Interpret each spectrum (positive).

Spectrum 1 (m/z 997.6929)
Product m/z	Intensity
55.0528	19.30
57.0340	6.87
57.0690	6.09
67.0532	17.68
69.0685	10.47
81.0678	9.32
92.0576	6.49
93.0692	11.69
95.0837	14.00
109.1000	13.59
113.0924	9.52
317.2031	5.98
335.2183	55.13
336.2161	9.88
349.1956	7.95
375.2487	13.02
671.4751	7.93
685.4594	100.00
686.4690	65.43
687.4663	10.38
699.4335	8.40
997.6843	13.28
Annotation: Best ion formula, uncertain: C57H98NaO12+. Eluted at 3.3 min.
Peak formulas, by exact mass: 55.0528 = C4H7+ | 57.0340 = C3H5O+ | 57.0690 = C4H9+ | 69.0685 = C5H9+ | 93.0692 = C7H9+ | 997.6843 = C57H98NaO12+ precursor

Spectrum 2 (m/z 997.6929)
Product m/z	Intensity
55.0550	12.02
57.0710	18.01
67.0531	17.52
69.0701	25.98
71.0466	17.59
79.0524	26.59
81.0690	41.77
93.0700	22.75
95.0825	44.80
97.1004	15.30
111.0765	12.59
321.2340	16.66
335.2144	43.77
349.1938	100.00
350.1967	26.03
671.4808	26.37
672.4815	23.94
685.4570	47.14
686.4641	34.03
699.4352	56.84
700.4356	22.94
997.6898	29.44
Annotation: Best ion formula, uncertain: C57H98NaO12+. A better scan would help confirm this. Estimated probability 0.71. Eluted at 3.4 min.
Peak formulas, by exact mass: 55.0550 = C4H7+ | 57.0710 = C4H9+ | 69.0701 = C5H9+ | 81.0690 = C6H9+ | 93.0700 = C7H9+ | 97.1004 = C7H13+ | 111.0765 = C5H12NaO+ | 685.4570 = C39H66NaO8+ | 997.6898 = C57H98NaO12+ precursor

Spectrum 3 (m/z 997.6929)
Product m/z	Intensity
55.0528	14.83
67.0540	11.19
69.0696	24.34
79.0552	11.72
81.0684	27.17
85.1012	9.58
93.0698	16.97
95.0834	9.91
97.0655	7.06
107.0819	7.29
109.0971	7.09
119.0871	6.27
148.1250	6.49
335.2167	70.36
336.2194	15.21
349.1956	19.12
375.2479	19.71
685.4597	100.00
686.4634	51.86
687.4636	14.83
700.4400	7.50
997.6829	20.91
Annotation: Best ion formula, uncertain: C57H98NaO12+. Eluted at 3.4 min.
Peak formulas, by exact mass: 55.0528 = C4H7+ | 67.0540 = C5H7+ | 69.0696 = C5H9+ | 79.0552 = C6H7+ | 85.1012 = C6H13+ | 93.0698 = C7H9+ | 97.0655 = C6H9O+ | 335.2167 = C18H32NaO4+ | 997.6829 = C57H98NaO12+ precursor

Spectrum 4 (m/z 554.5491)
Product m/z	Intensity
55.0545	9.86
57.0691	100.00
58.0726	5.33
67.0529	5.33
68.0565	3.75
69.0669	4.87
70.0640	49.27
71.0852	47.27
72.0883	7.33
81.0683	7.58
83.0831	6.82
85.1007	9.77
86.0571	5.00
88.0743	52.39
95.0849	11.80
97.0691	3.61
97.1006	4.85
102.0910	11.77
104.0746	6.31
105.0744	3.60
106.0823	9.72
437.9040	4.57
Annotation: Best ion formula, uncertain: C35H72NO3+. Estimated probability 0.88. Eluted at 3.3 min.
Peak formulas, by exact mass: 55.0545 = C4H7+ | 57.0691 = C4H9+ | 67.0529 = C5H7+ | 71.0852 = C5H11+ | 81.0683 = C6H9+ | 85.1007 = C6H13+ | 95.0849 = C7H11+ | 97.1006 = C7H13+

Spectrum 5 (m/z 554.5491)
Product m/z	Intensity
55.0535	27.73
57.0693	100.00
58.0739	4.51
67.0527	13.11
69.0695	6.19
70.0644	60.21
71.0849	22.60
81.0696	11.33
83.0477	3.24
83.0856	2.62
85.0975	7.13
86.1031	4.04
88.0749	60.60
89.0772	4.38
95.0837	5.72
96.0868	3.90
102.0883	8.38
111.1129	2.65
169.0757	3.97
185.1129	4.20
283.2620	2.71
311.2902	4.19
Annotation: Best ion formula, uncertain: C35H72NO3+. Estimated probability 0.88. Eluted at 3.4 min.
Peak formulas, by exact mass: 55.0535 = C4H7+ | 57.0693 = C4H9+ | 67.0527 = C5H7+ | 69.0695 = C5H9+ | 71.0849 = C5H11+ | 81.0696 = C6H9+ | 95.0837 = C7H11+

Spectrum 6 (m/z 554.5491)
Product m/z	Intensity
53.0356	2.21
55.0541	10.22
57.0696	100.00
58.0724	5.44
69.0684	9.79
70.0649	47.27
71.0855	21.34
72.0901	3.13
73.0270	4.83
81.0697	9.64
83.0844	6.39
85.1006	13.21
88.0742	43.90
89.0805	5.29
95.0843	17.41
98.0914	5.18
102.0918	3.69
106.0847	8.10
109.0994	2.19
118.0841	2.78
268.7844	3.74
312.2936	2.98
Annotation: Best ion formula, uncertain: C35H72NO3+. Estimated probability 0.88. Eluted at 3.4 min.
Peak formulas, by exact mass: 55.0541 = C4H7+ | 57.0696 = C4H9+ | 69.0684 = C5H9+ | 71.0855 = C5H11+ | 73.0270 = C3H5O2+ | 81.0697 = C6H9+ | 83.0844 = C6H11+ | 85.1006 = C6H13+ | 95.0843 = C7H11+

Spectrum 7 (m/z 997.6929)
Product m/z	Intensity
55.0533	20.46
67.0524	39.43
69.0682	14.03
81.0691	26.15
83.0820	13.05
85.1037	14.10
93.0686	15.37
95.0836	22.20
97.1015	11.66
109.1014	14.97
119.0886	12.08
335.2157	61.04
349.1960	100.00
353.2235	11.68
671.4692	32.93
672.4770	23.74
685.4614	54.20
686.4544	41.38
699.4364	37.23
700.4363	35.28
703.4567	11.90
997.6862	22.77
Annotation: Ion C57H98NaO12+, likely [M+Na]+ of C57H98O12; structure open. Class: Glycerolipids. Estimated probability 0.92. Eluted at 3.4 min.
Peak formulas, by exact mass: 55.0533 = C4H7+ | 69.0682 = C5H9+ | 81.0691 = C6H9+ | 97.1015 = C7H13+ | 109.1014 = C8H13+ | 335.2157 = C18H32NaO4+ | 699.4364 = C39H64NaO9+ | 997.6862 = C57H98NaO12+ precursor

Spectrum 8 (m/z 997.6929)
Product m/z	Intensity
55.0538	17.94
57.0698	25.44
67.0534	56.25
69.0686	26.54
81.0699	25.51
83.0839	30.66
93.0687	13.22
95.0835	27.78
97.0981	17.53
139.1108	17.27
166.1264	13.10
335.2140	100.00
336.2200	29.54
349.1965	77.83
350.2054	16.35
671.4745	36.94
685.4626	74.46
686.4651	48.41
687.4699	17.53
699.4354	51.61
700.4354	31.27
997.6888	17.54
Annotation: Ion formula C57H98NaO12+; adduct and structure open. Estimated probability 0.95. Eluted at 3.4 min.
Peak formulas, by exact mass: 55.0538 = C4H7+ | 57.0698 = C4H9+ | 67.0534 = C5H7+ | 69.0686 = C5H9+ | 81.0699 = C6H9+ | 83.0839 = C6H11+ | 139.1108 = C9H15O+ | 997.6888 = C57H98NaO12+ precursor

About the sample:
Sample origin: Antarctic bacteria
MS platform: Agilent QTOF
Study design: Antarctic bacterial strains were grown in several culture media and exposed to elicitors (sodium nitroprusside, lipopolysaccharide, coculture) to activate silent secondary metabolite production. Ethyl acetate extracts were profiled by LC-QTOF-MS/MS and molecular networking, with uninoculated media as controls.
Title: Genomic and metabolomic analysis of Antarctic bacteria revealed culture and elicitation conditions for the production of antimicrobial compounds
